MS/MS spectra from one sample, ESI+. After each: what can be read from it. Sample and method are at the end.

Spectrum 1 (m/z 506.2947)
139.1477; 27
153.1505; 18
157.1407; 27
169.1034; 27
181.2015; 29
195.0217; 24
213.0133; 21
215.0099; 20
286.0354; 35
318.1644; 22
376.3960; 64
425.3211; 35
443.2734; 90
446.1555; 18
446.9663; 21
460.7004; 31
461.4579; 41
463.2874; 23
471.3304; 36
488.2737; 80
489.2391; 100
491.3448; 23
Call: Fragments with one fitting formula: 139.1477 C10H19+. RT = 2.1 min

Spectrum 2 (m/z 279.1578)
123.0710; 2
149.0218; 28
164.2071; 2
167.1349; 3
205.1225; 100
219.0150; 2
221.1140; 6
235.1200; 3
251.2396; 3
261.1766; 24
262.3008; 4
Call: Best ion formula, uncertain: C16H23O4+. RT = 2.2 min.
Peak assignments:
205.1225 C13H17O2+ (C3H6O2 lost)
149.0218 C8H5O3+ (C8H18O lost)

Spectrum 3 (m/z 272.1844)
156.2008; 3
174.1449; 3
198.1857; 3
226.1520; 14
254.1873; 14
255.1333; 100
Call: Composition C14H26NO4+; not identified further. This scan alone may not settle the call. Much of the strong signal is not assigned to this ion. RT = 2.8 min

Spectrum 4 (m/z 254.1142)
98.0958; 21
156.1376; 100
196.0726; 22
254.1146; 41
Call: Best ion formula, uncertain: C9H21NO5P+. RT = 2.8 min.
Peak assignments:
254.1146 precursor
196.0726 C6H15NO4P+ (C3H6O lost)
156.1376 C9H18NO+ (H3PO4 lost)
98.0958 C6H12N+ (C3H9O5P lost)

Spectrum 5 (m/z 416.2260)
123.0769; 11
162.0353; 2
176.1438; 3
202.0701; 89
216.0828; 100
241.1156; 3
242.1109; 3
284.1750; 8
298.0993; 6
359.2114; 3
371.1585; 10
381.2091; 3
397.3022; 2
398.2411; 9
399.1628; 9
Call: Composition C20H34NO8+; not identified further. This scan alone may not settle the call. RT = 2.8 min

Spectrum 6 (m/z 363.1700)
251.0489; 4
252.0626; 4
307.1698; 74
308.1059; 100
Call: Best ion formula, uncertain: C20H28O4P+. This scan alone may not settle the call. Much of the strong signal is not assigned to this ion. RT = 2.9 min

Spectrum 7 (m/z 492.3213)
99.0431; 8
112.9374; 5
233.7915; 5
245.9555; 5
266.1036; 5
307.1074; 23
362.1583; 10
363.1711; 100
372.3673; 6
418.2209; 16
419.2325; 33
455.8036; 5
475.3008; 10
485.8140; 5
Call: Best ion formula, uncertain: C28H47NO4P+. This ion alone may not settle the call. RT = 3.1 min.
Peak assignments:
419.2325 C24H36O4P+ (C4H11N lost)
363.1711 C20H28O4P+ (C8H19N lost)
307.1074 C16H20O4P+ (C12H27N lost)

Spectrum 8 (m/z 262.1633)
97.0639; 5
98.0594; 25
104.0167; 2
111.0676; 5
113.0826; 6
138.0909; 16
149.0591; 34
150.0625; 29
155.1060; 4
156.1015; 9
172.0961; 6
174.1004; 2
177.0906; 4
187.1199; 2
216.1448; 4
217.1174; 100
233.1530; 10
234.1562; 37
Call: Fragments with one fitting formula: 172.0961 C8H14NO3+, 156.1015 C8H14NO2+. RT = 3.3 min

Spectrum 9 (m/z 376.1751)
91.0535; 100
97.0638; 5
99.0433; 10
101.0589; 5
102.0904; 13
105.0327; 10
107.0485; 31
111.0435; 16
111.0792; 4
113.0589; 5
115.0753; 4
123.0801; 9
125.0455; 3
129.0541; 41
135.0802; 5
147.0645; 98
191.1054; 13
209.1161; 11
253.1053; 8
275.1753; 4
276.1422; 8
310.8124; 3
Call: Ion C20H26NO6+, likely [M+NH4]+ of C20H22O6; structure open. RT = 3.3 min.
Peak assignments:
276.1422 C12H22NO6+ (C8H4 lost)
253.1053 C13H17O5+ (C7H9NO lost)
209.1161 C12H17O3+ (C8H9NO3 lost)
191.1054 C12H15O2+ (C8H11NO4 lost)
147.0645 C6H11O4+
135.0802 C9H11O+
129.0541 C6H9O3+
123.0801 C8H11O+
113.0589 C6H9O2+
111.0435 C6H7O2+
107.0485 C7H7O+
105.0327 C7H5O+
101.0589 C5H9O2+
99.0433 C5H7O2+
97.0638 C6H9O+
91.0535 C7H7+
Chance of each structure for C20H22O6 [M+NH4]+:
0.13 OCC(O)C1OC(c2ccccc2)OC2COC(c3ccccc3)OC21
0.08 OC1COC(c2ccccc2)OC1C(O)C1COC(c2ccccc2)O1
0.08 OCC1OC(c2ccccc2)OC2C(CO)OC(c3ccccc3)OC12
0.07 OC(C1COC(c2ccccc2)O1)C(O)C1COC(c2ccccc2)O1
0.05 OC1COC(c2ccccc2)OC(C2COC(c3ccccc3)O2)C1O
0.59 something else

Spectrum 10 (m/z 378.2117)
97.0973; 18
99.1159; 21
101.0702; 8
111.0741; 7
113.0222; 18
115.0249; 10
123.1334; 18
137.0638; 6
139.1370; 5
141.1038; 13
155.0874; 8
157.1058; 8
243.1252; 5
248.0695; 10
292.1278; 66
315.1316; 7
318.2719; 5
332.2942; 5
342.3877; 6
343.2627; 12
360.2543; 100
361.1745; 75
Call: Fragments with one fitting formula: 113.0222 C5H5O3+, 101.0702 C4H9N2O+, 99.1159 C7H15+. RT = 3.4 min

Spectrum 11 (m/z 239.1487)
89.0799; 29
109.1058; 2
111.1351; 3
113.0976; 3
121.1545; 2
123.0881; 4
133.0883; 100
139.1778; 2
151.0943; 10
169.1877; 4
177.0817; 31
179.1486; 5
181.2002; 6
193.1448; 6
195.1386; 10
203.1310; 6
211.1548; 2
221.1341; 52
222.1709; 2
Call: Composition C10H23O6+; not identified further. This scan alone may not settle the call. Much of the strong signal is not assigned to this ion. RT = 3.4 min

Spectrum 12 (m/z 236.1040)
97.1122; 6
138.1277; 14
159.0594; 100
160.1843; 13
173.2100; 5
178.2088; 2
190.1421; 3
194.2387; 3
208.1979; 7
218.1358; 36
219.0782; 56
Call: Mass differences fit NH3 to 219.0782, H3PO4 to 138.1277. Fragments with one fitting formula: 138.1277 C9H16N+. RT = 3.4 min

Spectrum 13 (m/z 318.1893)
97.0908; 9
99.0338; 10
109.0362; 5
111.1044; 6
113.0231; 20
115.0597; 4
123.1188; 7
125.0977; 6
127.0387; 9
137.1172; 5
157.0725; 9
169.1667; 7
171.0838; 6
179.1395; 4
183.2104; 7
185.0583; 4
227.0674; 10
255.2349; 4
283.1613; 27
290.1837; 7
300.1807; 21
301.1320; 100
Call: Best ion formula, uncertain: C15H28NO6+. This scan alone may not settle the call. Much of the strong signal is not assigned to this ion. RT = 3.5 min

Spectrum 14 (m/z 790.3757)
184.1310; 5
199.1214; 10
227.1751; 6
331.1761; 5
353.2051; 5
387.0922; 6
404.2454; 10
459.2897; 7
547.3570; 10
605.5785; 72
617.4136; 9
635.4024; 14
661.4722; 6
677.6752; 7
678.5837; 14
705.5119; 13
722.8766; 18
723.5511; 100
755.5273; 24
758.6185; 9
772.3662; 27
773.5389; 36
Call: Best ion formula, uncertain: C44H56NO12+. This ion alone may not settle the call. Much of the strong signal is not assigned to this ion. RT = 3.5 min

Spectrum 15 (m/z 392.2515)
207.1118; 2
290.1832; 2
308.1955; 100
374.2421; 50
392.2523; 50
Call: Best ion formula, uncertain: C21H34N3O4+. This scan alone may not settle the call. RT = 3.6 min.
Peak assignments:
392.2523 precursor
374.2421 C21H32N3O3+ (H2O lost)
308.1955 C16H26N3O3+ (C5H8O lost)

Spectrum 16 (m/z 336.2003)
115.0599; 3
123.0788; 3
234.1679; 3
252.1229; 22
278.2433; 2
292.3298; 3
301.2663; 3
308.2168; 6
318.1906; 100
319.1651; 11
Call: Best ion formula, uncertain: C15H30NO7+. This ion alone may not settle the call. RT = 3.6 min.
Peak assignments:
318.1906 C15H28NO6+ (H2O lost)
252.1229 C13H18NO4+ (C2H12O3 lost)

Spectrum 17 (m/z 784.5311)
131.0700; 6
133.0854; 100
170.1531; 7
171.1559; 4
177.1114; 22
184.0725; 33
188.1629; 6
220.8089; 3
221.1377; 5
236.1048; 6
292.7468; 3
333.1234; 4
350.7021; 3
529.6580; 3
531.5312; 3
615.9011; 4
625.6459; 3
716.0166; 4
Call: Fragments with one fitting formula: 133.0854 C6H13O3+, 131.0700 C6H11O3+. RT = 3.7 min

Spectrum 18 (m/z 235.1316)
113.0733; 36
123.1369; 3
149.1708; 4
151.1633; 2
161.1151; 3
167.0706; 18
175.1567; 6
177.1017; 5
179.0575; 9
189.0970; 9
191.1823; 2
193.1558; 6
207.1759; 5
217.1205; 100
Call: Ion C14H19O3+, likely [M+H]+ of C14H18O3; structure open. RT = 3.7 min.
Peak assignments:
217.1205 C14H17O2+ (H2O lost)
167.0706 C9H11O3+ (C5H8 lost)
Chance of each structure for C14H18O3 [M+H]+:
0.39 Stiripentol, CC(C)(C)C(O)C=Cc1ccc2c(c1)OCO2
0.61 something else

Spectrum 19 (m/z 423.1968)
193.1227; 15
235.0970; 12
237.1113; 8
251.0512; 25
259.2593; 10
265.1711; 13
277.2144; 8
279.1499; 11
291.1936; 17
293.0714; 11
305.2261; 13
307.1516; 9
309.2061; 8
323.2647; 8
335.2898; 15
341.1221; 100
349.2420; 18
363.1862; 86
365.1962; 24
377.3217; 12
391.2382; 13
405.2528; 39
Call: Best ion formula, uncertain: C20H32NaO8+. RT = 3.9 min

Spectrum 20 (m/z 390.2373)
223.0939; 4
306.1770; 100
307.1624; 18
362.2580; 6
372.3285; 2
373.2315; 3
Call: Best ion formula, uncertain: C21H32N3O4+. This scan alone may not settle the call. Much of the strong signal is not assigned to this ion. RT = 4.1 min

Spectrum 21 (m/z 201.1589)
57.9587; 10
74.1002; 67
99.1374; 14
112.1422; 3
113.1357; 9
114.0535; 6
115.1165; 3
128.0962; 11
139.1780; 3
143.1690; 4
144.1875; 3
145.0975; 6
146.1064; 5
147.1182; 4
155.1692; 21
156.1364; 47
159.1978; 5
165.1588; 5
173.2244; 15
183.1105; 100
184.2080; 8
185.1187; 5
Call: Best ion formula, uncertain: C10H21N2O2+. This scan alone may not settle the call. Much of the strong signal is not assigned to this ion. RT = 4.2 min

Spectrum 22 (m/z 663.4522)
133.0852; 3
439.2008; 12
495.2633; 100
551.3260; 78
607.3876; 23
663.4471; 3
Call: Likely Tris(2,4-di-tert-butylphenyl)phosphate, CC(C)(C)c1ccc(OP(=O)(Oc2ccc(C(C)(C)C)cc2C(C)(C)C)Oc2ccc(C(C)(C)C)cc2C(C)(C)C)c(C(C)(C)C)c1 or a close isomer (C42H63O4P, [M+H]+). Likely class: Organic phosphoric acids and derivatives. RT = 4.3 min.
Peak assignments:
663.4471 precursor
607.3876 C38H56O4P+ (C4H8 lost)
551.3260 C34H48O4P+ (C8H16 lost)
495.2633 C30H40O4P+ (C12H24 lost)
439.2008 C26H32O4P+
Chance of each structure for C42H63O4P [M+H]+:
0.40 Tris(2,4-di-tert-butylphenyl)phosphate, CC(C)(C)c1ccc(OP(=O)(Oc2ccc(C(C)(C)C)cc2C(C)(C)C)Oc2ccc(C(C)(C)C)cc2C(C)(C)C)c(C(C)(C)C)c1
0.04 tris(3,5-ditert-butylphenyl) phosphate, CC(C)(C)c1cc(OP(=O)(Oc2cc(C(C)(C)C)cc(C(C)(C)C)c2)Oc2cc(C(C)(C)C)cc(C(C)(C)C)c2)cc(C(C)(C)C)c1
0.56 something else

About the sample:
Species: Homo sapiens
MS platform: LTQ Orbitrap Velos
Material: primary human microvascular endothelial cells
Extract: MPLEx chloroform phase (lipids)
Method: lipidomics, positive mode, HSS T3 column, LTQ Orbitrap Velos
Time: 48 h
Treatment: mock infection
Project: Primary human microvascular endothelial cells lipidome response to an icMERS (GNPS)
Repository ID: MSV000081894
